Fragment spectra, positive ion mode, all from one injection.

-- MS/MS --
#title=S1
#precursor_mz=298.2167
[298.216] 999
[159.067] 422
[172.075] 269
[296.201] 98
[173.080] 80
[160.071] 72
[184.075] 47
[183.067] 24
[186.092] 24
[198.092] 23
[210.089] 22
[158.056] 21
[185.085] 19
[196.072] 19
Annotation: Assigned ions: 186.092 C12H12NO+, 184.075 C12H10NO+, 172.075 C11H10NO+. Tentatively CCCCCCCCC=CCc1cc(=O)c2ccccc2[nH]1 or a related isomer (C20H27NO, [M+H]+). Class: Quinolines and derivatives. RT 277 s.
Chance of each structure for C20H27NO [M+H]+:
- CCCCCCCCC=CCc1cc(=O)c2ccccc2[nH]1 52%
- 2-[(E)-dec-1-enyl]-1-methylquinolin-4-one, CCCCCCCCC=Cc1cc(=O)c2ccccc2n1C 6%
- 2-octyl-1-prop-1-enylquinolin-4-one, CC=Cn1c(CCCCCCCC)cc(=O)c2ccccc21 4%
- something else 38%

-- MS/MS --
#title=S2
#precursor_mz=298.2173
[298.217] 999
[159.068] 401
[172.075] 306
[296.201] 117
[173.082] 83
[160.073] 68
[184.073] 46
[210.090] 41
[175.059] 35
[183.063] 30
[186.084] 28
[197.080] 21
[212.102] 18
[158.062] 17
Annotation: Tentatively CCCCCCCCC=CCc1cc(=O)c2ccccc2[nH]1 or a related isomer (C20H27NO, [M+H]+). Class: Quinolines and derivatives. RT 288 s.
Chance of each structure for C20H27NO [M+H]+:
- CCCCCCCCC=CCc1cc(=O)c2ccccc2[nH]1 50%
- 2-[(E)-dec-1-enyl]-1-methylquinolin-4-one, CCCCCCCCC=Cc1cc(=O)c2ccccc2n1C 6%
- 2-octyl-1-prop-1-enylquinolin-4-one, CC=Cn1c(CCCCCCCC)cc(=O)c2ccccc21 4%
- something else 40%

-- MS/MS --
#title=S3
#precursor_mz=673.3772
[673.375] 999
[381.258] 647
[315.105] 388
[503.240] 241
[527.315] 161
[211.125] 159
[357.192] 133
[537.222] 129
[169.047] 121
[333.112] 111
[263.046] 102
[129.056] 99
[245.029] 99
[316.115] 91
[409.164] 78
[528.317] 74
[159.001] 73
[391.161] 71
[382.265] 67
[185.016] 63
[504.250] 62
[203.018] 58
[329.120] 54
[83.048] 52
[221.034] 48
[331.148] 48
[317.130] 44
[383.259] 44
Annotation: Fragment formulas: 527.315 C26H48NaO9+, 381.258 C20H38NaO5+. Tentatively Rha-Rha-C10-C10, CCCCCCCC(CC(=O)O)OC(=O)CC(CCCCCCC)OC1OC(C)C(O)C(O)C1OC1OC(C)C(O)C(O)C1O or a related isomer (C32H58O13, [M+Na]+). Class: Fatty Acyls. RT 290 s.
Chance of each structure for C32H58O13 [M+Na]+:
- Rha-Rha-C10-C10, CCCCCCCC(CC(=O)O)OC(=O)CC(CCCCCCC)OC1OC(C)C(O)C(O)C1OC1OC(C)C(O)C(O)C1O 61%
- CCCCCCCC(CC(=O)O)OC(=O)CC(CCCCCCC)OC1OC(C)C(O)C(OC2OC(C)C(O)C(O)C2O)C1O 6%
- CCCCCCCC(CC(=O)O)OC(=O)CC(CCCCCCC)OC1(OC2OC(C)C(O)C(O)C2O)COC(C)C(O)C1O 5%
- CCCCCC(C)C(CC(=O)O)OC(=O)CC(OC1OC(C)C(O)C(O)C1OC1OC(C)C(O)C(O)C1O)C(C)CCCCC 4%
- something else 24%

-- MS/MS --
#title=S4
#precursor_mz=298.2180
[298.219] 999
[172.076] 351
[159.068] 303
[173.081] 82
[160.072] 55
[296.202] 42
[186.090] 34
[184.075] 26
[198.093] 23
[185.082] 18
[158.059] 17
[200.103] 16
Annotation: Assigned ions: 186.090 C12H12NO+, 172.076 C11H10NO+. Tentatively CCCCCCCCC=CCc1cc(=O)c2ccccc2[nH]1 or a related isomer (C20H27NO, [M+H]+). Class: Quinolines and derivatives. RT 285 s.
Chance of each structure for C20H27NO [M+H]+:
- CCCCCCCCC=CCc1cc(=O)c2ccccc2[nH]1 53%
- 2-[(E)-dec-1-enyl]-1-methylquinolin-4-one, CCCCCCCCC=Cc1cc(=O)c2ccccc2n1C 6%
- 2-octyl-1-prop-1-enylquinolin-4-one, CC=Cn1c(CCCCCCCC)cc(=O)c2ccccc21 4%
- something else 37%

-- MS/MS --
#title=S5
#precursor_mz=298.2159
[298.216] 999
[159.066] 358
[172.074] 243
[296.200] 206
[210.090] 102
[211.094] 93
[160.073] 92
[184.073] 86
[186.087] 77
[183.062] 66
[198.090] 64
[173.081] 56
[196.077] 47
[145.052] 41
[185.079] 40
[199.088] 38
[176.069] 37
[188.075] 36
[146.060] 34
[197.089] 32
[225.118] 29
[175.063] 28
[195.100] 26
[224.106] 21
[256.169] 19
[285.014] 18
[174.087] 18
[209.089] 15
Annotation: Tentative composition C20H28NO+. A better scan would help confirm this. RT 290 s.

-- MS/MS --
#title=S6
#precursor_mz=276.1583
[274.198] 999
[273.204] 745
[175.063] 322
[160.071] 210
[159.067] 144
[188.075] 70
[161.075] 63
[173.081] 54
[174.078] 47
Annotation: Tentative composition C16H22NO3+. Some main peaks are unassigned, so the spectrum may be mixed. RT 272 s.

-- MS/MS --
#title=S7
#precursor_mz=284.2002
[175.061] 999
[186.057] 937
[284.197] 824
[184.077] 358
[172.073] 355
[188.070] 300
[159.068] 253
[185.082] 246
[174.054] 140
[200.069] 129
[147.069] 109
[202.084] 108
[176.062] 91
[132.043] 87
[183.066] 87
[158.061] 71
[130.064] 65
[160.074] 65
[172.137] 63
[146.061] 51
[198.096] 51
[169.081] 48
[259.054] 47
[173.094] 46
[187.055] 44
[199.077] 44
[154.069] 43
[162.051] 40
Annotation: Likely calcium adduct ion: CaC13H30N3O+. RT 290 s.

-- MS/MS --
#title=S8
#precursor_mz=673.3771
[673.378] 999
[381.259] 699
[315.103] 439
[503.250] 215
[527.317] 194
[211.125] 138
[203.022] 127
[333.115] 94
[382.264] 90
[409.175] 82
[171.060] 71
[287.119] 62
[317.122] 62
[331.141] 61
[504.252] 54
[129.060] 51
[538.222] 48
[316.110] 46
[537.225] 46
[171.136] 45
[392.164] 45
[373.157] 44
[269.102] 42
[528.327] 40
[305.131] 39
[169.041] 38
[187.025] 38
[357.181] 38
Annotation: Main product ions: 331.141 C15H23O8+, 187.025 C7H7O6+, 171.136 C10H19O2+. Tentatively Rha-Rha-C10-C10, CCCCCCCC(CC(=O)O)OC(=O)CC(CCCCCCC)OC1OC(C)C(O)C(O)C1OC1OC(C)C(O)C(O)C1O or a related isomer (C32H58O13, [M+Na]+). Class: Fatty Acyls. RT 288 s.
Chance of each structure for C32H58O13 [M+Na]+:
- Rha-Rha-C10-C10, CCCCCCCC(CC(=O)O)OC(=O)CC(CCCCCCC)OC1OC(C)C(O)C(O)C1OC1OC(C)C(O)C(O)C1O 61%
- CCCCCCCC(CC(=O)O)OC(=O)CC(CCCCCCC)OC1OC(C)C(O)C(OC2OC(C)C(O)C(O)C2O)C1O 6%
- CCCCCCCC(CC(=O)O)OC(=O)CC(CCCCCCC)OC1(OC2OC(C)C(O)C(O)C2O)COC(C)C(O)C1O 5%
- CCCCCC(C)C(CC(=O)O)OC(=O)CC(OC1OC(C)C(O)C(O)C1OC1OC(C)C(O)C(O)C1O)C(C)CCCCC 4%
- something else 24%

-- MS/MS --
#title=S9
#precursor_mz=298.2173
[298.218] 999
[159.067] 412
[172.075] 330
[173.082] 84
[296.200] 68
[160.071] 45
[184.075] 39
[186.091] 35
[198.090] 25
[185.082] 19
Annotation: Fragments: 186.091 C12H12NO+, 184.075 C12H10NO+, 172.075 C11H10NO+. Tentatively CCCCCCCCC=CCc1cc(=O)c2ccccc2[nH]1 or a related isomer (C20H27NO, [M+H]+). Class: Quinolines and derivatives. RT 279 s.
Chance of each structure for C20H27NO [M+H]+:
- CCCCCCCCC=CCc1cc(=O)c2ccccc2[nH]1 52%
- 2-[(E)-dec-1-enyl]-1-methylquinolin-4-one, CCCCCCCCC=Cc1cc(=O)c2ccccc2n1C 6%
- 2-octyl-1-prop-1-enylquinolin-4-one, CC=Cn1c(CCCCCCCC)cc(=O)c2ccccc21 4%
- something else 38%

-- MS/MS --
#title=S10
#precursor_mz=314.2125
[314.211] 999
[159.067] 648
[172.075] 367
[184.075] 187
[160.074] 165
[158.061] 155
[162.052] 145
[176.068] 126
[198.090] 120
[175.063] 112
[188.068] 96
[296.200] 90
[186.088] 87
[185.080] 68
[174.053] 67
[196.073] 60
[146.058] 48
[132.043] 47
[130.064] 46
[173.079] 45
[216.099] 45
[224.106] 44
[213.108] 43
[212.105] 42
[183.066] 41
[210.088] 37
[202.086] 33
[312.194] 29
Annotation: Main product ions: 184.075 C12H10NO+, 172.075 C11H10NO+, 158.061 C10H8NO+. Likely formula C20H27NO2 ([M+H]+, ion C20H28NO2+). RT 281 s.

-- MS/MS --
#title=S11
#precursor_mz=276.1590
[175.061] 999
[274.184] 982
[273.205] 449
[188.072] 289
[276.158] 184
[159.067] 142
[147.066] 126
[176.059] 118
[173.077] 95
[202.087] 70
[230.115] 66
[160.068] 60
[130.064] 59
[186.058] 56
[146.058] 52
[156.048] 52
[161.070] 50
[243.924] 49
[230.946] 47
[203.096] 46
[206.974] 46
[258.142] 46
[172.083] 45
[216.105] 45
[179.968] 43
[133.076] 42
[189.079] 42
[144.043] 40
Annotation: Fragments: 230.115 C14H16NO2+, 202.087 C12H12NO2+, 188.072 C11H10NO2+, 144.043 C9H6NO+, 130.064 C9H8N+. Ion formula C16H22NO3+; adduct and structure open. RT 261 s.

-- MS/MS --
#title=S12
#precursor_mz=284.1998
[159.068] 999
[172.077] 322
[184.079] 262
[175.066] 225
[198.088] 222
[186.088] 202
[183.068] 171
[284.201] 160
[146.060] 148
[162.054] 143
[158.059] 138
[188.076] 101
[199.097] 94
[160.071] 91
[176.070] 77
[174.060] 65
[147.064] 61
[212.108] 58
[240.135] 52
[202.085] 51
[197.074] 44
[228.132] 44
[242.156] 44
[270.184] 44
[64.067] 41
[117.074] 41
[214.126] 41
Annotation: Likely formula C19H25NO ([M+H]+, ion C19H26NO+). Class: Quinolines and derivatives. A better scan would help confirm this. RT 273 s.
Chance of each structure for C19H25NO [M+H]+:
- CCCCCCCCC=Cc1cc(=O)c2ccccc2[nH]1 (in silico) 11%
- something else 89%

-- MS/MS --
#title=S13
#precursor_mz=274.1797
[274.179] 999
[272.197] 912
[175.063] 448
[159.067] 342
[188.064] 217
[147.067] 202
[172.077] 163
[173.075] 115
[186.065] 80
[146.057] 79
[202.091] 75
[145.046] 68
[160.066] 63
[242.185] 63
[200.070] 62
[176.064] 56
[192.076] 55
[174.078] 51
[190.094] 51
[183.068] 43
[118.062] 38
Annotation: Tentative composition C17H24NO2+. A better scan would help confirm this. RT 290 s.

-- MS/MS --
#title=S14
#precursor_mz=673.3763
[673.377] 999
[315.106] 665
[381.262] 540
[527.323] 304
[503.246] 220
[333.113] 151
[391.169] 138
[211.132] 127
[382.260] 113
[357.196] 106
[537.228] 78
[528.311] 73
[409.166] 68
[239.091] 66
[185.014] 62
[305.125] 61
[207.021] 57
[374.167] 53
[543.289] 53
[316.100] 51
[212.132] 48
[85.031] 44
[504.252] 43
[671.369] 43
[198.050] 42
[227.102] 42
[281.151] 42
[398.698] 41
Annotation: Tentative composition C32H58NaO13+. RT 286 s.
Chance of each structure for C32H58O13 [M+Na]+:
- Rha-Rha-C10-C10, CCCCCCCC(CC(=O)O)OC(=O)CC(CCCCCCC)OC1OC(C)C(O)C(O)C1OC1OC(C)C(O)C(O)C1O 38%
- CCCCCCCC(CC(=O)O)OC(=O)CC(CCCCCCC)OC1OC(C)C(O)C(OC2OC(C)C(O)C(O)C2O)C1O 8%
- CCCCCC(C)C(CC(=O)O)OC(=O)CC(OC1OC(C)C(O)C(O)C1OC1OC(C)C(O)C(O)C1O)C(C)CCCCC 7%
- something else 47%

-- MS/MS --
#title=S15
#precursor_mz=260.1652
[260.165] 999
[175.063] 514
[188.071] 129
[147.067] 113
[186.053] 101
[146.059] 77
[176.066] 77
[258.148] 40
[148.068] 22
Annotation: Likely formula C16H21NO2 ([M+H]+, ion C16H22NO2+). RT 277 s.
Chance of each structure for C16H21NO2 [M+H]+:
- 2-heptyl-3-hydroxy-4(1H)-Quinolone, CCCCCCCc1nc2ccccc2c(O)c1O 39%
- something else 61%

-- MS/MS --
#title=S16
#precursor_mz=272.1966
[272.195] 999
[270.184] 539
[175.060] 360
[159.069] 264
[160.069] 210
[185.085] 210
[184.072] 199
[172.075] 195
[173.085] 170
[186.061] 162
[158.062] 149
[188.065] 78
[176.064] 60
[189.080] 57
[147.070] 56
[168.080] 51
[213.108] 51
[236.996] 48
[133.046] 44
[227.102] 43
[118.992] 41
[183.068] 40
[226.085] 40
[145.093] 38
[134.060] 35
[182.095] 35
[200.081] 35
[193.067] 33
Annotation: Likely magnesium adduct ion: MgC13H27N3Na+. A better scan would help confirm this. RT 288 s.

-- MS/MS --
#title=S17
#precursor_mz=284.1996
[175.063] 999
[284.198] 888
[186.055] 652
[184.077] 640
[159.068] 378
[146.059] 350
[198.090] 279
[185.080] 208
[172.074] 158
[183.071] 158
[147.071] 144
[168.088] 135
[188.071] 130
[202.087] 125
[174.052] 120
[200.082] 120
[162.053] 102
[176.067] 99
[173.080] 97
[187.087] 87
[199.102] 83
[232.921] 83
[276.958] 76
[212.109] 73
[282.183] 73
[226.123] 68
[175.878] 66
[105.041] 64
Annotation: Fragment formulas: 198.090 C13H12NO+, 184.077 C12H10NO+, 172.074 C11H10NO+, 146.059 C9H8NO+. Likely formula C19H25NO ([M+H]+, ion C19H26NO+). Some main peaks are unassigned, so the spectrum may be mixed. RT 280 s.

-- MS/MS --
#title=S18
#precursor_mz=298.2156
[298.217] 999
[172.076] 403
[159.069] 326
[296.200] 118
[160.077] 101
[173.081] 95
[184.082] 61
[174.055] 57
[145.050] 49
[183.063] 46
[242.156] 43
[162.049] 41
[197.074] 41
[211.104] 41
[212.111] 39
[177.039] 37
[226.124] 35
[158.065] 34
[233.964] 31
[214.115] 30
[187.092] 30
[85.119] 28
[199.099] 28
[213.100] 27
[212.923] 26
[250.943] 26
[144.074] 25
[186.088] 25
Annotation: Fragments: 242.156 C16H20NO+, 172.076 C11H10NO+, 160.077 C10H10NO+. Likely formula C20H27NO ([M+H]+, ion C20H28NO+). Class: Quinolines and derivatives. RT 273 s.
Chance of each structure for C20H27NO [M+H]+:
- 2-[(Z)-undec-4-enyl]-1H-quinolin-4-one, CCCCCCC=CCCCc1cc(=O)c2ccccc2[nH]1 10%
- 2-[(Z)-dec-3-enyl]-1-methylquinolin-4-one, CCCCCCC=CCCc1cc(=O)c2ccccc2n1C 3%
- 3-ethyl-2-non-1-enyl-1H-quinolin-4-one, CCCCCCCC=Cc1[nH]c2ccccc2c(=O)c1CC 3%
- 2-undec-3-enyl-1H-quinolin-4-one, CCCCCCCC=CCCc1cc(=O)c2ccccc2[nH]1 3%
- CCCCCCCCC=CCc1cc(=O)c2ccccc2[nH]1 3%
- something else 78%

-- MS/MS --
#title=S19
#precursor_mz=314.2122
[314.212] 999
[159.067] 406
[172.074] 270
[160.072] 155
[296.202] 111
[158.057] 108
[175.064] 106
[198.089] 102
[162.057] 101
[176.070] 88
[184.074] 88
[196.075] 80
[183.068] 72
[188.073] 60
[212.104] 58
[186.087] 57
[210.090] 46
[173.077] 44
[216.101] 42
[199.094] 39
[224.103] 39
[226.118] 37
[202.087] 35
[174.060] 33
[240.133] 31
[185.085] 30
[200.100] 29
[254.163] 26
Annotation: Fragments: 296.202 C20H26NO+, 198.089 C13H12NO+, 184.074 C12H10NO+, 176.070 C10H10NO2+, 172.074 C11H10NO+, 162.057 C9H8NO2+. Likely formula C20H27NO2 ([M+H]+, ion C20H28NO2+). RT 290 s.

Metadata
Species: Pseudomonas aeruginosa
Mass spectrometer: microTOF LC
Genotype: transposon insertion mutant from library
Strain: PA14
Extract: ethyl acetate/methanol
Data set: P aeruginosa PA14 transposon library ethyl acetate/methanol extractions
